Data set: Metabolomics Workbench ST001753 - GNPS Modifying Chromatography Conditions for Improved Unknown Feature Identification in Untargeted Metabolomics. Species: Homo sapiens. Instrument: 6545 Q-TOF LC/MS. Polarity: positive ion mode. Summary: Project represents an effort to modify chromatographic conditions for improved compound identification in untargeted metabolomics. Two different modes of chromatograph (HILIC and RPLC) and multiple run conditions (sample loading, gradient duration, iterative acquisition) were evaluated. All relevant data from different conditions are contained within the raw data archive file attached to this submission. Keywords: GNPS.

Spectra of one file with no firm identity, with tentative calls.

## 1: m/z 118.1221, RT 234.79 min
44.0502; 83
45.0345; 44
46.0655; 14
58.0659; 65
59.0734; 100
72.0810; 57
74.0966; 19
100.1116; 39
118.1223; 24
Mass differences fit H2O to 100.1116, C2H6O to 72.0810. Main product ions: 58.0659 C3H8N+, 44.0502 C2H6N+. Likely N,N-Diethylethanolamine, CCN(CC)CCO (C6H15NO, [M+H]+). (p = 0.80).
Possible structures for C6H15NO [M+H]+ (probability): N,N-Diethylethanolamine, CCN(CC)CCO (80%) | other (20%)

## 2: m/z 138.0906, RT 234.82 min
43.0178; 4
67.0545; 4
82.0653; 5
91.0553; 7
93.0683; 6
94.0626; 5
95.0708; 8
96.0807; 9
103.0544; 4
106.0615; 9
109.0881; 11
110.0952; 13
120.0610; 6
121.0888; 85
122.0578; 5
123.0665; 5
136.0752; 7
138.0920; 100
Mass differences fit CO to 110.0952, C2H2O to 96.0807. Peaks explained: 110.0952 C7H12N+, 96.0807 C6H10N+, 91.0553 C7H7+. Ion C8H12NO+, likely [M+H]+ of C8H11NO; structure open. (p = 0.71).
Possible structures (probability): 2,4,6-Trimethylpyridine 1-oxide, Cc1cc(C)[n+]([O-])c(C)c1 as [M+H]+ (25%) | 1-hydroxy-2,4,5-trimethylpyridin-1-ium, Cc1cc(C)[n+](O)cc1C as [M]+ (13%) | 1-hydroxy-2,3,6-trimethylpyridin-1-ium, Cc1ccc(C)[n+](O)c1C as [M]+ (9%) | 1-hydroxy-2,3,4-trimethylpyridin-1-ium, Cc1cc[n+](O)c(C)c1C as [M]+ (7%) | 2,3,5-trimethyl-1-oxidopyridin-1-ium, Cc1cc(C)c(C)[n+]([O-])c1 as [M+H]+ (4%) | other (42%)

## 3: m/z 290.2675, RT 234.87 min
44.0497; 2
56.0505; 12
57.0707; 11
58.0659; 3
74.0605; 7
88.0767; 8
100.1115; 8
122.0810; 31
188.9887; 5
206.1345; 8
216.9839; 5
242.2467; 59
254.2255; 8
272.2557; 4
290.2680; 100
Fragments: 242.2467 C15H32NO+, 122.0810 C4H12NO3+. [M+H]+ of C16H35NO3; a weak lead is N,N-bis(2-hydroxyethyl)dodecan-1-amine oxide, CCCCCCCCCCCC[N+]([O-])(CCO)CCO or something close to it. Likely class: Organonitrogen compounds. (p = 0.65).
Possible structures for C16H35NO3 [M+H]+ (probability): N,N-bis(2-hydroxyethyl)dodecan-1-amine oxide, CCCCCCCCCCCC[N+]([O-])(CCO)CCO (65%) | other (35%)

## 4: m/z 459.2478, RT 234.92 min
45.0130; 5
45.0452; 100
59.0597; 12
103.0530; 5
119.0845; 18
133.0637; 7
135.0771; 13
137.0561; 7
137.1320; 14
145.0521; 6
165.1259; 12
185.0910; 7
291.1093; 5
Low-mass fragments fit 59.0597 C2H7N2+. Ranked ion formulas (unconfirmed): C25H35N2O6+, score 0.31.

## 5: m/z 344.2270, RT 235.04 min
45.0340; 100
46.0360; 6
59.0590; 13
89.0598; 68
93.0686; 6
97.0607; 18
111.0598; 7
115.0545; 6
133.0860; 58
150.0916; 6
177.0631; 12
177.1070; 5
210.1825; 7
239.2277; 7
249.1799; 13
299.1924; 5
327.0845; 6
Fragments: 133.0860 C6H13O3+, 89.0598 C4H9O2+, 45.0340 C2H5O+. Likely heptaethylene glycol, OCCOCCOCCOCCOCCOCCOCCO (C14H30O8, [M+NH4]+). Likely class: Organooxygen compounds. (p = 0.85).
Possible structures for C14H30O8 [M+NH4]+ (probability): heptaethylene glycol, OCCOCCOCCOCCOCCOCCOCCO (85%) | other (15%)

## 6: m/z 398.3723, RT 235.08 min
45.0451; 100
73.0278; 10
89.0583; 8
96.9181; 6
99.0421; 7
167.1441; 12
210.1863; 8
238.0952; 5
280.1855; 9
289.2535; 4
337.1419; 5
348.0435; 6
Low-mass fragments fit 89.0583 C4H9O2+, 73.0278 C3H5O2+. Ranked ion formulas (unconfirmed): C23H48N3O2+, score 0.35.

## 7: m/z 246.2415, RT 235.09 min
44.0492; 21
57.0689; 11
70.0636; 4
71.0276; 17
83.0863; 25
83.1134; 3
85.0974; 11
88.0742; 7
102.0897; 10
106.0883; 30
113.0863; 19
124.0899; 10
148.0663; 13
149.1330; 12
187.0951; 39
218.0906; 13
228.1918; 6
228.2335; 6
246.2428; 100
Main product ions: 102.0897 C5H12NO+, 83.0863 C6H11+, 57.0689 C4H9+, 44.0492 C2H6N+. Best ion formula, uncertain: C14H32NO2+.

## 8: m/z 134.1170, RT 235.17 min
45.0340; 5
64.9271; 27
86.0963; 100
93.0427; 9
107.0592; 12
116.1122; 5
Best ion formula, uncertain: C6H16NO2+. The call may need more than this one scan. (p = 0.54)

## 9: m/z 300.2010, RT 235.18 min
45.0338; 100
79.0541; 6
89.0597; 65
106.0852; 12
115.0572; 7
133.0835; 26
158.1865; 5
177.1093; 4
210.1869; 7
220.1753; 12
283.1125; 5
Main product ions: 89.0597 C4H9O2+, 79.0541 C6H7+, 45.0338 C2H5O+. Likely Hexaethylene glycol, OCCOCCOCCOCCOCCOCCO (C12H26O7, [M+NH4]+). (p = 0.88).
Possible structures for C12H26O7 [M+NH4]+ (probability): Hexaethylene glycol, OCCOCCOCCOCCOCCOCCO (88%) | other (12%)

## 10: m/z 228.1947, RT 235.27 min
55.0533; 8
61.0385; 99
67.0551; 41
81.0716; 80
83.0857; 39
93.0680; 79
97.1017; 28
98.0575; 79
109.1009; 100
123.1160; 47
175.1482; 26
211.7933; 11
Fragment formulas: 123.1160 C9H15+, 109.1009 C8H13+. Composition C13H26NO2+; not identified further. Some main peaks are unassigned, so the spectrum may be mixed.

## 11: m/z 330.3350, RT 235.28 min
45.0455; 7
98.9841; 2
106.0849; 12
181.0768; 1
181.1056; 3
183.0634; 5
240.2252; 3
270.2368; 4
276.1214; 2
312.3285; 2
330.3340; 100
Main product ions: 312.3285 C20H42NO+, 106.0849 C4H12NO2+. Best ion formula, uncertain: C20H44NO2+.

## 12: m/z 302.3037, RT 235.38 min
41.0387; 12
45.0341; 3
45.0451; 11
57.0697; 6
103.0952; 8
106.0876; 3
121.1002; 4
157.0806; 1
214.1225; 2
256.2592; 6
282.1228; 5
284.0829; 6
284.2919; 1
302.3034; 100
Mass differences fit H2O to 284.2919. Best ion formula, uncertain: C18H40NO2+.

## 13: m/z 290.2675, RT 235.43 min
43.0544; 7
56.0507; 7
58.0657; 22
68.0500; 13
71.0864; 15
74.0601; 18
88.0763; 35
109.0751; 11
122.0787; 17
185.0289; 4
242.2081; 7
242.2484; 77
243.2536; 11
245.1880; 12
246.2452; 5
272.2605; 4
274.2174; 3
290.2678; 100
Fragments: 242.2484 C15H32NO+, 88.0763 C4H10NO+. [M+H]+ of C16H35NO3; a weak lead is N,N-bis(2-hydroxyethyl)dodecan-1-amine oxide, CCCCCCCCCCCC[N+]([O-])(CCO)CCO or something close to it. Likely class: Organonitrogen compounds. (p = 0.64).
Possible structures for C16H35NO3 [M+H]+ (probability): N,N-bis(2-hydroxyethyl)dodecan-1-amine oxide, CCCCCCCCCCCC[N+]([O-])(CCO)CCO (64%) | other (36%)

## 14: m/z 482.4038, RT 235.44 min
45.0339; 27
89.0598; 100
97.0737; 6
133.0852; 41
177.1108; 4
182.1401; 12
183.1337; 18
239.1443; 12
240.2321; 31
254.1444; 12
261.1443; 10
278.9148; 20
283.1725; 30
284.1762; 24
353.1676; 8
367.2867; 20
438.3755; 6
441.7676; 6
Low-mass fragments fit 89.0598 C4H9O2+, 45.0339 C2H5O+. Possible markers: 89.0598 (polyethylene glycol unit).

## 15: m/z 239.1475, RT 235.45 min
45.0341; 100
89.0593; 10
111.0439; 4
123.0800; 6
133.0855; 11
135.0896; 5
Fragment formulas: 133.0855 C6H13O3+, 89.0593 C4H9O2+, 45.0341 C2H5O+. [M+H]+ of C10H22O6; best candidate, uncertain: pentaethylene glycol, OCCOCCOCCOCCOCCO. Likely class: Organooxygen compounds. (p = 0.65).
Possible structures for C10H22O6 [M+H]+ (probability): pentaethylene glycol, OCCOCCOCCOCCOCCO (65%) | other (35%)

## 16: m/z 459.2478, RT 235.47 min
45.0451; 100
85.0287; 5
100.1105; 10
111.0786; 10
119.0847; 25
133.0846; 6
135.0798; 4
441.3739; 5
Low-mass fragments fit 100.1105 C6H14N+, 85.0287 C4H5O2+.
